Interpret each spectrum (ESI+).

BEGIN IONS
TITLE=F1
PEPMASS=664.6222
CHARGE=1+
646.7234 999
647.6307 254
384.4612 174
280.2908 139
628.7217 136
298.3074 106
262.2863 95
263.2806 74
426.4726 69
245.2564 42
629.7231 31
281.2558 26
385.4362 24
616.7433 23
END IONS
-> The ion is C42H82NO4+. A better scan would help confirm this. Much of the strong signal is not assigned to this ion. RT 24.4 min.

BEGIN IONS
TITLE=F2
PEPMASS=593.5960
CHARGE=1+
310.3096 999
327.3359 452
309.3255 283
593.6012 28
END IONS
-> Likely CCCCCCCCCCCCCCCCCC(=O)NCCNC(=O)CCCCCCCCCCCCCCCCC or a close isomer (C38H76N2O2, [M+H]+). Likely class: Fatty Acyls. RT 24.4 min.
Assigned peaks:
  593.6012: precursor
  327.3359: C20H43N2O+
  310.3096: C20H40NO+
  309.3255: C20H41N2+
Chance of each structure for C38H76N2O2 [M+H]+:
  CCCCCCCCCCCCCCCCCC(=O)NCCNC(=O)CCCCCCCCCCCCCCCCC 75%
  not listed 25%

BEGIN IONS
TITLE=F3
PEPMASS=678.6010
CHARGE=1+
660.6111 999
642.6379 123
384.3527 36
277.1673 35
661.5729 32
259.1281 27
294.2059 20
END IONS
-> Best ion formula, uncertain: C42H80NO5+. A better scan would help confirm this. Much of the strong signal is not assigned to this ion. RT 24.4 min.

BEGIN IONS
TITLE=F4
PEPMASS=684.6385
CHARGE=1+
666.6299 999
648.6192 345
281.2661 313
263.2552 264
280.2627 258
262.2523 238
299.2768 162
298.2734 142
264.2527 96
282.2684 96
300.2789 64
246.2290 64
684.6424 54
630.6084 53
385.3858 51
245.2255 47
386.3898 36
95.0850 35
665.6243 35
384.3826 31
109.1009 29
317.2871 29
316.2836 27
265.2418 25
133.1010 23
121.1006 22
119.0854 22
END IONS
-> Best ion formula, uncertain: C42H84NO5+. The selected precursor is its M+2 isotope peak. RT 24.5 min.

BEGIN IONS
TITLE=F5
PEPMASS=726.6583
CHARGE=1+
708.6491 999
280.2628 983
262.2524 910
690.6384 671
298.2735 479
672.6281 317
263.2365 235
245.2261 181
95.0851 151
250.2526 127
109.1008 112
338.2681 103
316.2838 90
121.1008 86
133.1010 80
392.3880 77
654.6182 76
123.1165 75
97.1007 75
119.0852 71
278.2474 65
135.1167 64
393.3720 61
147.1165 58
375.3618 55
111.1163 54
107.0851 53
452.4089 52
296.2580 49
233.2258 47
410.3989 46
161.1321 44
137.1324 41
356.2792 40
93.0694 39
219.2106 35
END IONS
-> A weak lead: Cer 44:1;O5, C44H87NO6, [M+H]+. RT 24.5 min.
Assigned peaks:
  708.6491: C44H86NO5+ loss of H2O
  690.6384: C44H84NO4+ loss of 2 H2O
  672.6281: C44H82NO3+ loss of 3 H2O
  654.6182: C44H80NO2+ loss of H8O4
  452.4089: C28H54NO3+
  410.3989: C26H52NO2+
  393.3720: C26H49O2+
  392.3880: C26H50NO+
  375.3618: C26H47O+
  338.2681: C20H36NO3+
  316.2838: C18H38NO3+
  298.2735: C18H36NO2+
  296.2580: C18H34NO2+
  280.2628: C18H34NO+
  278.2474: C18H32NO+
  263.2365: C18H31O+
  262.2524: C18H32N+
  250.2526: C17H32N+
  245.2261: C18H29+
  233.2258: C17H29+
  161.1321: C12H17+
  147.1165: C11H15+
  137.1324: C10H17+
  135.1167: C10H15+
  133.1010: C10H13+
  123.1165: C9H15+
  121.1008: C9H13+
  119.0852: C9H11+
  111.1163: C8H15+
  109.1008: C8H13+
  107.0851: C8H11+
  97.1007: C7H13+
  95.0851: C7H11+

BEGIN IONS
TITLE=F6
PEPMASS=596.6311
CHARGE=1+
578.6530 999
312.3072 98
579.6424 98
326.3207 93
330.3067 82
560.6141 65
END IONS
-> Likely inorganic or metal-containing ion. RT 24.5 min.

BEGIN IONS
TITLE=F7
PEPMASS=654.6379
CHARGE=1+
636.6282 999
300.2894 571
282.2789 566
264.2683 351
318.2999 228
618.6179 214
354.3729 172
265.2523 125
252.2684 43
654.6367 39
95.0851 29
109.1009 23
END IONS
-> Likely the lipid Cer 41:0;O3 (C41H83NO4, [M+H]+). RT 24.7 min.
Assigned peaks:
  654.6367: precursor
  636.6282: C41H82NO3+ loss of H2O
  618.6179: C41H80NO2+ loss of 2 H2O
  354.3729: C23H48NO+
  318.2999: C18H40NO3+
  300.2894: C18H38NO2+
  282.2789: C18H36NO+
  265.2523: C18H33O+
  264.2683: C18H34N+
  252.2684: C17H34N+

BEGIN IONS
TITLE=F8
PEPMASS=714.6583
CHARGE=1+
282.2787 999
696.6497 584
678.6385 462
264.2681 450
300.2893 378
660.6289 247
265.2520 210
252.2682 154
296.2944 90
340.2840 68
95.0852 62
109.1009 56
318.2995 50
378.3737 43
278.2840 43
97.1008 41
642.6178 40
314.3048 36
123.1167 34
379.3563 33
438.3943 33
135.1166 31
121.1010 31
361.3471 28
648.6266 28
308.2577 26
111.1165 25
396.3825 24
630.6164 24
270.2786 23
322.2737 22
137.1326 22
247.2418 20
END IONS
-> A weak lead: Cer 43:0;O5, C43H87NO6, [M+H]+. RT 24.7 min.
Assigned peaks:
  696.6497: C43H86NO5+ loss of H2O
  678.6385: C43H84NO4+ loss of 2 H2O
  660.6289: C43H82NO3+ loss of 3 H2O
  378.3737: C25H48NO+
  340.2840: C20H38NO3+
  318.2995: C18H40NO3+
  300.2893: C18H38NO2+
  296.2944: C19H38NO+
  282.2787: C18H36NO+
  278.2840: C19H36N+
  265.2520: C18H33O+
  264.2681: C18H34N+
  252.2682: C17H34N+
  109.1009: C8H13+
  97.1008: C7H13+
  95.0852: C7H11+

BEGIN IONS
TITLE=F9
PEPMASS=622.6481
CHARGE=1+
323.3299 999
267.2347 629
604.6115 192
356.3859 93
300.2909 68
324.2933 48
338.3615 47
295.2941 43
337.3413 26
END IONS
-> Best ion formula, uncertain: C41H84NO2+. A better scan would help confirm this. RT 24.7 min.
Assigned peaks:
  323.3299: C22H43O+

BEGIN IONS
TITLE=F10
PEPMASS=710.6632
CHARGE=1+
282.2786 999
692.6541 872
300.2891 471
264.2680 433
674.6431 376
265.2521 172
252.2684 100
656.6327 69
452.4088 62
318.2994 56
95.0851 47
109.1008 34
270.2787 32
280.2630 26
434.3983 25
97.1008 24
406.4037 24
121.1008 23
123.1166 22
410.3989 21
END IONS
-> A weak lead: Cer 44:1;O4, C44H87NO5, [M+H]+. RT 24.7 min.
Assigned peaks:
  692.6541: C44H86NO4+ loss of H2O
  674.6431: C44H84NO3+ loss of 2 H2O
  656.6327: C44H82NO2+ loss of 3 H2O
  452.4088: C28H54NO3+
  318.2994: C18H40NO3+
  300.2891: C18H38NO2+
  282.2786: C18H36NO+
  265.2521: C18H33O+
  264.2680: C18H34N+
  252.2684: C17H34N+
  95.0851: C7H11+

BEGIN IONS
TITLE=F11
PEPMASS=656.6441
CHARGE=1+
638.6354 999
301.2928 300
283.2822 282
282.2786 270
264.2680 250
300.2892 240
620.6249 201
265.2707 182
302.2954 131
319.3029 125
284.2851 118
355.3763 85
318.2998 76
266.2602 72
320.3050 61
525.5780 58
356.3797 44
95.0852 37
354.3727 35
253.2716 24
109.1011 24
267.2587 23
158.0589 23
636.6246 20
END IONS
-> Best ion formula, uncertain: C41H84NO4+. The selected precursor is its M+2 isotope peak. RT 24.7 min.

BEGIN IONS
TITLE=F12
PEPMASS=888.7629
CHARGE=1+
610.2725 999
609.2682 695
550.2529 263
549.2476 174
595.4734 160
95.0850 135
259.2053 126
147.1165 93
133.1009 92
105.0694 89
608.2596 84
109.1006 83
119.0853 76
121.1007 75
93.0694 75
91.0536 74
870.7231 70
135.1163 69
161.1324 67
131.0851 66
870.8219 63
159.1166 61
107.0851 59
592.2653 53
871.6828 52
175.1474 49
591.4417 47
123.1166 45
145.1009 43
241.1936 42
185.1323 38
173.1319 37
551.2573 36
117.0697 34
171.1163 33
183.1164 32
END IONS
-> Best ion formula, uncertain: C55H102NO7+. Much of the strong signal is not assigned to this ion. RT 24.7 min.

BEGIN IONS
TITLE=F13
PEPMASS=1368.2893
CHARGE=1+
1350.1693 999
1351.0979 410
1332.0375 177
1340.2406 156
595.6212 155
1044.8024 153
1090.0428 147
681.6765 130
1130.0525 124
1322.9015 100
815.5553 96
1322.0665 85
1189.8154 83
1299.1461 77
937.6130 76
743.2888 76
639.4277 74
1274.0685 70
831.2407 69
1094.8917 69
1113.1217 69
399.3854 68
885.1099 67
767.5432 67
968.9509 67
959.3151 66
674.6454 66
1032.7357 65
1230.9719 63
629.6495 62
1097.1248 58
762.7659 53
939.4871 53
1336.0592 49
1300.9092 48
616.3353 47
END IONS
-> The ion is C84H171N2O10+. This ion alone may not settle the call. Much of the strong signal is not assigned to this ion. RT 24.8 min.

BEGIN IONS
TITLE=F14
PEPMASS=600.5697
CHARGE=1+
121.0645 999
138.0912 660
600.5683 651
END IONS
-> Tentatively N-[2-(4-hydroxyphenyl)ethyl]dotriacontanamide, CCCCCCCCCCCCCCCCCCCCCCCCCCCCCCCC(=O)NCCc1ccc(O)cc1 or a related isomer (C40H73NO2, [M+H]+). Likely class: Phenols. RT 24.8 min.
Assigned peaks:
  600.5683: precursor
  138.0912: C8H12NO+
  121.0645: C8H9O+
Chance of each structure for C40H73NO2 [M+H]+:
  N-[2-(4-hydroxyphenyl)ethyl]dotriacontanamide, CCCCCCCCCCCCCCCCCCCCCCCCCCCCCCCC(=O)NCCc1ccc(O)cc1 60%
  not listed 40%

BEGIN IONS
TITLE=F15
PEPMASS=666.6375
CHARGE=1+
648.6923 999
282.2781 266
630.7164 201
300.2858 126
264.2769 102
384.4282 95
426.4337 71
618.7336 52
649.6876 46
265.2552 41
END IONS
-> Best ion formula, uncertain: C42H84NO4+. Much of the strong signal is not assigned to this ion. RT 24.8 min.

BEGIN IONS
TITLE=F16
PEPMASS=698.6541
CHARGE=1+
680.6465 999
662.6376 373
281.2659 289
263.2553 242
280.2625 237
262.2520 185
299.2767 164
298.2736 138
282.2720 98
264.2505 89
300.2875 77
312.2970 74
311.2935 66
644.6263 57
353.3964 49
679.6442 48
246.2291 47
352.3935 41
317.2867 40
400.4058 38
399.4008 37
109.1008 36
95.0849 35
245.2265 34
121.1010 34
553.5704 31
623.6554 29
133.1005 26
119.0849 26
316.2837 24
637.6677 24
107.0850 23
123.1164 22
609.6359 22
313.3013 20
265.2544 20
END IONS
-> Best ion formula, uncertain: C43H86NO5+. The selected precursor is its M+2 isotope peak. RT 24.8 min.

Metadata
Source given for the study: soil microbial community
Mass spectrometer: LTQ Orbitrap Velos Pro
Preparation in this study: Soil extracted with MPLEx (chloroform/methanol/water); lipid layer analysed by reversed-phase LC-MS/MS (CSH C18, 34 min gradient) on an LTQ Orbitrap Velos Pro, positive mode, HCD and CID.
Sample metadata: treatment: rewetting with water to 19% gravimetric water; material: arid grassland soil; method: LC-MS/MS positive mode, reversed-phase lipidomics; time: 10 min after wet-up
Project: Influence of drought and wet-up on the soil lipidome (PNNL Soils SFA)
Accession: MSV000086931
